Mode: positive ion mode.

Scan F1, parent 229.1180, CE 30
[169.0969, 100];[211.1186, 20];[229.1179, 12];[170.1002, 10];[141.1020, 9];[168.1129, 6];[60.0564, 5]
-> Likely formula C10H16N2O4 ([M+H]+, ion C10H17N2O4+). (p = 0.73) The spectrum may be mixed. RT 16.4 min.
Peak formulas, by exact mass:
141.1020 = C7H13N2O+
169.0969 = C8H13N2O2+
229.1179 = C10H17N2O4+ (precursor)

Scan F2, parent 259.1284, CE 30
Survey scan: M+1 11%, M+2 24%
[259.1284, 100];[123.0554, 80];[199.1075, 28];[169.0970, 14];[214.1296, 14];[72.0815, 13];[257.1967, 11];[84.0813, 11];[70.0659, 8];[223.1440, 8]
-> Candidate ion formulas, none certain: C11H19N2O5+ (58% of fragment height). Losses from the precursor: C2H4O2 to 199.1075. Fragments with one fitting formula: 84.0813 C5H10N+, 72.0815 C4H10N+, 70.0659 C4H8N+. RT 16.5 min.

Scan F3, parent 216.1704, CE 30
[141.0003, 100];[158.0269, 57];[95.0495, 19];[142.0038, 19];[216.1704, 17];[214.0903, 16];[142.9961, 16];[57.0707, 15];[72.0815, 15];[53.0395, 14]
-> Composition C10H22N3O2+; not identified further. Another ion of the same compound would help confirm this. Some main peaks are unassigned, so the spectrum may be mixed. The spectrum may be mixed. RT 16.7 min.

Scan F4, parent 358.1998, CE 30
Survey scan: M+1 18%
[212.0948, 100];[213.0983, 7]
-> Not annotated. RT 16.5 min.

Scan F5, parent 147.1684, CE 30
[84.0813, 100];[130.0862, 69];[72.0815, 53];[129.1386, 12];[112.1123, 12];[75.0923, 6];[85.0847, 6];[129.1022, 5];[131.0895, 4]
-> Composition C7H20N3+; not identified further. The selected precursor is its M+1 isotope peak. The spectrum may be mixed. RT 16.6 min.

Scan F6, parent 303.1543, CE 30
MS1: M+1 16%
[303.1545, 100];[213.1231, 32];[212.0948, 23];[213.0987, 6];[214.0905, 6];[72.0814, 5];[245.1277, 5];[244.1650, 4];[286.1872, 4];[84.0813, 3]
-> Tentatively Mycosporine glutaminol, COC1=C(NC(CO)CCC(N)=O)CC(O)(CO)CC1=O or a related isomer (C13H22N2O6, [M+H]+). This spectrum alone may not be enough to confirm it. (p = 0.57). RT 16.4 min.
Peak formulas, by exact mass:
72.0814 = C4H10N+
84.0813 = C5H10N+
212.0948 = C13H12N2O+•
213.1231 = C10H17N2O3+
303.1545 = C13H23N2O6+ (precursor)
Candidates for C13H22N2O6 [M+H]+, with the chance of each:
Mycosporine glutaminol, COC1=C(NC(CO)CCC(N)=O)CC(O)(CO)CC1=O, p=0.45
Mycosporine-ornithine, COC1=C(NCCCC(N)C(=O)O)CC(O)(CO)CC1=O, p=0.05
none of these, p=0.50

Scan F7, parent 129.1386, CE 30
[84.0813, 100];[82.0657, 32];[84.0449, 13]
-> Likely formula C7H16N2 ([M+H]+, ion C7H17N2+). (p = 0.86) The spectrum may be mixed. RT 16.4 min.
Peak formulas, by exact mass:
84.0813 = C5H10N+

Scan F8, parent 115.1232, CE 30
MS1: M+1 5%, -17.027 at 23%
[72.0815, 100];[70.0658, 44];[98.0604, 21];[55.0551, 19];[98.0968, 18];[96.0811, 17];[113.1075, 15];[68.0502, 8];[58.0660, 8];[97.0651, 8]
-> Likely formula C6H14N2 ([M+H]+, ion C6H15N2+). (p = 0.79). RT 16.7 min.
Peak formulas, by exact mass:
55.0551 = C4H7+
58.0660 = C3H8N+
70.0658 = C4H8N+
72.0815 = C4H10N+
98.0968 = C6H12N+

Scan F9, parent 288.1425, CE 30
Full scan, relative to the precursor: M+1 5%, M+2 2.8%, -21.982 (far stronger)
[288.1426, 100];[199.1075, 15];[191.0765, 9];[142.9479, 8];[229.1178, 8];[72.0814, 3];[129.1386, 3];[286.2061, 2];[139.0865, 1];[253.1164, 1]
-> Likely formula C12H19N5O2 ([M+Na]+, ion C12H19N5NaO2+). Likely class: Carboxylic acids and derivatives. Another ion of the same compound would help confirm this. (p = 0.71). RT 16.5 min.
Peak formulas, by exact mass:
72.0814 = C4H10N+
129.1386 = C7H17N2+
139.0865 = C7H11N2O+
229.1178 = C11H16N3NaO+•
288.1426 = C12H19N5NaO2+ (precursor)

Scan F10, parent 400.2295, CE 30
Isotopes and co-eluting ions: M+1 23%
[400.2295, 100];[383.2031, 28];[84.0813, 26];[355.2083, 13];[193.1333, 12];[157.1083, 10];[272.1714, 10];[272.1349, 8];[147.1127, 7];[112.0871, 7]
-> Candidate ion formulas, none certain: C16H30N7O5+ (91% of fragment height). Losses from the precursor: NH3 to 383.2031, CH3NO to 355.2083. Fragments with one fitting formula: 157.1083 C6H13N4O+, 147.1127 C6H15N2O2+, 84.0813 C5H10N+. RT 16.3 min.

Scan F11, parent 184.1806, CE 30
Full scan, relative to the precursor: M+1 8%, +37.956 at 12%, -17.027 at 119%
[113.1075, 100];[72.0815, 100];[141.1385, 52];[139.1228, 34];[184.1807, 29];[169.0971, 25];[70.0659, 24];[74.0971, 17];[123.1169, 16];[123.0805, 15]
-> Likely formula C10H21N3 ([M+H]+, ion C10H22N3+). (p = 0.74). RT 16.4 min.
Peak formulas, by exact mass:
70.0659 = C4H8N+
72.0815 = C4H10N+
74.0971 = C4H12N+
113.1075 = C6H13N2+
123.1169 = C9H15+
139.1228 = C8H15N2+
141.1385 = C8H17N2+
184.1807 = C10H22N3+ (precursor)

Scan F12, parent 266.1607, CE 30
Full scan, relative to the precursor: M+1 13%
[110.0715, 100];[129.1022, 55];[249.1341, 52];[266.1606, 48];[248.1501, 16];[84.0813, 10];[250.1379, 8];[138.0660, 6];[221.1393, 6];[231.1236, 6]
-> Likely formula C12H19N5O2 ([M+H]+, ion C12H20N5O2+). Likely class: Carboxylic acids and derivatives. (p = 0.76). RT 16.3 min.
Peak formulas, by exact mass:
84.0813 = C5H10N+
110.0715 = C5H8N3+
129.1022 = C6H13N2O+
138.0660 = C6H8N3O+
231.1236 = C12H15N4O+
248.1501 = C12H18N5O+
249.1341 = C12H17N4O2+
266.1606 = C12H20N5O2+ (precursor)
Candidates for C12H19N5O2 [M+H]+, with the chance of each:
NCCCCC1NC(=O)C(Cc2cnc[nH]2)NC1=O (in silico), p=0.15
none of these, p=0.85

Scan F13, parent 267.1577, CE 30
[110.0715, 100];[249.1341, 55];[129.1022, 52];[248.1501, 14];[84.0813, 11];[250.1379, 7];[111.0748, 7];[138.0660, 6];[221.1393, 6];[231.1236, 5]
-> Fragments with one fitting formula: 138.0660 C6H8N3O+, 84.0813 C5H10N+. The spectrum may be mixed. RT 16.3 min.

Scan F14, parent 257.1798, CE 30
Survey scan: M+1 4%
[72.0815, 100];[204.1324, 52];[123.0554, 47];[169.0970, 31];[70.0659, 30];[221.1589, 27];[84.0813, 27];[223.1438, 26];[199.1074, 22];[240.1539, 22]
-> Losses from the precursor: NH3 to 240.1539, 2 H2O to 221.1589. Fragments with one fitting formula: 84.0813 C5H10N+, 72.0815 C4H10N+, 70.0659 C4H8N+. RT 16.3 min.

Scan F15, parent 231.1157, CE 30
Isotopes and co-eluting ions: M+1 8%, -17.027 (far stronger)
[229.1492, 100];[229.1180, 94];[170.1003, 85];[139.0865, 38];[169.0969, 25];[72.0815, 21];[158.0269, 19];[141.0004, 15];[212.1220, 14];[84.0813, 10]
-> Tentative composition C10H17N2O4+. The selected precursor is its M+2 isotope peak. RT 16.4 min.

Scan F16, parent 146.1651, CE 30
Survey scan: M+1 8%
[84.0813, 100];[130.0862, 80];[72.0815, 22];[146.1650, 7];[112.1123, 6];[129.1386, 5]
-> Composition C7H20N3+; not identified further. Some main peaks are unassigned, so the spectrum may be mixed. RT 16.3 min.

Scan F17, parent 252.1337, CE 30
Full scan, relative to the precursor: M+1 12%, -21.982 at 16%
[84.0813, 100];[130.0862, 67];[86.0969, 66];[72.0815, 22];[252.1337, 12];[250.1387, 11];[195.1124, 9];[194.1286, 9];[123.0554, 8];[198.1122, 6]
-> Candidate ion formulas, none certain: C12H18N3O3+ (77% of fragment height). The first would be C12H17N3O3 as [M+H]+. Assuming C12H18N3O3+: assigned ions: 198.1122 C10H16NO3+, 195.1124 C10H15N2O2+, 194.1286 C10H16N3O+, 130.0862 C6H12NO2+, 123.0554 C6H7N2O+, 86.0969 C5H12N+, 84.0813 C5H10N+, 72.0815 C4H10N+. RT 16.4 min.

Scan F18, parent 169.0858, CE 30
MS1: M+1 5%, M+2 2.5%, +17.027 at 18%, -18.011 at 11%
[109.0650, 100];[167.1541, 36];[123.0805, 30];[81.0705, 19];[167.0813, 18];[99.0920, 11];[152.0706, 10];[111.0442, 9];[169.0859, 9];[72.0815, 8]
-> Likely formula C9H12O3 ([M+H]+, ion C9H13O3+). (p = 0.89). RT 16.3 min.
Peak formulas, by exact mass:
81.0705 = C6H9+
109.0650 = C7H9O+
111.0442 = C6H7O2+
123.0805 = C8H11O+
169.0859 = C9H13O3+ (precursor)

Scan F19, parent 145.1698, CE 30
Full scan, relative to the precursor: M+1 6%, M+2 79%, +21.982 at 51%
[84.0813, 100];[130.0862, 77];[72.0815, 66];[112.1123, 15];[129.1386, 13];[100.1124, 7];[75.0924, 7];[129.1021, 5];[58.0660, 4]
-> Composition C8H21N2+; not identified further. Some main peaks are unassigned, so the spectrum may be mixed. RT 16.5 min.

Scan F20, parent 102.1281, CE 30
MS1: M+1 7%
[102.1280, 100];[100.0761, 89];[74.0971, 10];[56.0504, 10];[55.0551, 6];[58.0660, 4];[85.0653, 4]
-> Tentative composition C6H16N+. RT 16.3 min.

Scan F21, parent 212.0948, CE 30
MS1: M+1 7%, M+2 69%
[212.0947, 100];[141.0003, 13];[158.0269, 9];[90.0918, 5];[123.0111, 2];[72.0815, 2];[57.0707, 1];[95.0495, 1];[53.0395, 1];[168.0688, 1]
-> Tentative composition C7H18NO4S+. RT 16.4 min.

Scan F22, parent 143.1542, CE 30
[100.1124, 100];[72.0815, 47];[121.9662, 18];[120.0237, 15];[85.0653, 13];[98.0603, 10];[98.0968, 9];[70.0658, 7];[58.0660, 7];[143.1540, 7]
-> Likely formula C8H18N2 ([M+H]+, ion C8H19N2+). (p = 0.74) The spectrum may be mixed. RT 16.7 min.
Peak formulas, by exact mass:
58.0660 = C3H8N+
70.0658 = C4H8N+
72.0815 = C4H10N+
98.0968 = C6H12N+
100.1124 = C6H14N+
143.1540 = C8H19N2+ (precursor)

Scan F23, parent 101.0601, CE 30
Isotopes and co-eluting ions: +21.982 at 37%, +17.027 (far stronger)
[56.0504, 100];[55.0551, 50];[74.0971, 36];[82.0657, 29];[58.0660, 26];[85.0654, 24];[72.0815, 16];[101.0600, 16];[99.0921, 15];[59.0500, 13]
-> Likely formula C5H8O2 ([M+H]+, ion C5H9O2+). RT 16.7 min.

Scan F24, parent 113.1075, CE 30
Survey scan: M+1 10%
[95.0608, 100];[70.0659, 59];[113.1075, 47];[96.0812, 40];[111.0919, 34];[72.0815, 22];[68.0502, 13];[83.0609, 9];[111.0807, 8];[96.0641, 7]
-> Likely formula C6H12N2 ([M+H]+, ion C6H13N2+). RT 16.6 min.

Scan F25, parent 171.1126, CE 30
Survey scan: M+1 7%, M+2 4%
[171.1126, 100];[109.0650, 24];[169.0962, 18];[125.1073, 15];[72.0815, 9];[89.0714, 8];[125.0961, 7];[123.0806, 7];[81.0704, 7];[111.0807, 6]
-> Likely formula C8H14N2O2 ([M+H]+, ion C8H15N2O2+). (p = 0.84). RT 16.5 min.
Peak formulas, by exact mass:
72.0815 = C4H10N+
81.0704 = C6H9+
89.0714 = C3H9N2O+
109.0650 = C7H9O+
111.0807 = C7H11O+
125.1073 = C7H13N2+
171.1126 = C8H15N2O2+ (precursor)
Candidates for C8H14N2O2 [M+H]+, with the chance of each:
2-methyl-5-propan-2-yl-2,5-dihydropyrazine-3,6-diol, CC1N=C(O)C(C(C)C)N=C1O, p=0.16
1,5-diazecane-2,6-dione, O=C1CCCCNC(=O)CCN1, p=0.03
none of these, p=0.81

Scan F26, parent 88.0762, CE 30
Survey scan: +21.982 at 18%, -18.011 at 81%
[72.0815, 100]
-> Composition C4H10NO+; not identified further. RT 16.7 min.

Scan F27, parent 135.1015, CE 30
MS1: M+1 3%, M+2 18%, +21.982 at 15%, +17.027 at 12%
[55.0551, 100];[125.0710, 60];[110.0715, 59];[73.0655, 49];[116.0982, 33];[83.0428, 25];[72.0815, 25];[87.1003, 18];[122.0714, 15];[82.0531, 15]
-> Likely formula C6H14O3 ([M+H]+, ion C6H15O3+). Some main peaks are unassigned, so the spectrum may be mixed. RT 16.6 min.

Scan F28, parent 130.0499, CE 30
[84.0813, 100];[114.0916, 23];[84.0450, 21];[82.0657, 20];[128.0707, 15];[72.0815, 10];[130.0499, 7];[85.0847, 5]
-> Likely formula C5H7NO3 ([M+H]+, ion C5H8NO3+). Some main peaks are unassigned, so the spectrum may be mixed. The spectrum may be mixed. RT 16.5 min.

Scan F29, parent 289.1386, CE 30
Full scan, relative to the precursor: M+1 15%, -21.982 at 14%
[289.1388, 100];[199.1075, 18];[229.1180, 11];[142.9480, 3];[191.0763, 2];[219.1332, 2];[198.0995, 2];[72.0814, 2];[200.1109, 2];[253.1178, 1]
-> Candidate ion formulas, none certain: C12H21N2O6+ (79% of fragment height). The first would be C12H20N2O6 as [M+H]+. Assuming C12H21N2O6+: assigned ions: 253.1178 C12H17N2O4+, 229.1180 C10H17N2O4+, 219.1332 C9H19N2O4+, 199.1075 C9H15N2O3+, 72.0814 C4H10N+. Losses from the precursor: C2H4O2 to 229.1180. RT 16.7 min.

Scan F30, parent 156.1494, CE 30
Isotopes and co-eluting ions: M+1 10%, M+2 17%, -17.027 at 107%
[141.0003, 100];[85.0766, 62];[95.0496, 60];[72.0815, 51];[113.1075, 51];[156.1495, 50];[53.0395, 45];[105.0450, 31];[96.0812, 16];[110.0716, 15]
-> Tentative composition C8H18N3+. (p = 0.80). RT 16.7 min.
Peak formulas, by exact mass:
53.0395 = C4H5+
72.0815 = C4H10N+
85.0766 = C4H9N2+
96.0812 = C6H10N+
113.1075 = C6H13N2+
156.1495 = C8H18N3+ (precursor)

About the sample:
Species: Mus musculus gut microbiota
Mass spectrometer: Thermo Q Exactive Orbitrap
Study design: Fecal microbiota from mice were cultured anaerobically with 13C-labelled inulin or 13C-cellulose to trace fiber-derived metabolites. The design pairs each mouse sample across the two fibers, and the culture medium was analysed by stable isotope-resolved metabolomics.
Dose: 4 g/L
Material: culture medium of fecal microbiota
Treatment: 13C-cellulose
Time: 24 h
Method: HILIC positive mode
Study: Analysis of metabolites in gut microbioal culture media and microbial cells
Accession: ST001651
